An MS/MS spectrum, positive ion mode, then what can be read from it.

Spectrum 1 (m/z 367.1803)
strong, 25-60%: 83.086 [C6H11+] 179.065 219.097 251.128 [C14H19O4+] 291.159 [C17H23O4+] 308.153 345.417 365.194. very strong, 60-100%: 88.075 114.093 123.041 193.087 [C11H13O3+] 237.109 [C13H17O4+] 293.137 [C16H21O5+] 309.132 [C16H21O6+].
Assignment: Best ion formula, uncertain: C19H27O7+. This scan alone may not settle the call. (p = 0.64). Observed at 630 s.
Ranked candidates for C19H28O8 [M+H-H2O]+: Artesunate, CC1CCC2C(C)C(OC(=O)CCC(=O)O)OC3OC4(C)CCC1C32OO4, p=0.18; none of these, p=0.82

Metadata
Sample origin: Homo sapiens
Mass spectrometer: maXis
Preparation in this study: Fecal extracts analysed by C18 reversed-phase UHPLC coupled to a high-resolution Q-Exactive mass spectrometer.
Clinical group: Crohn's disease
Material: feces
Dataset: IBD Severity Part 2 Human Samples
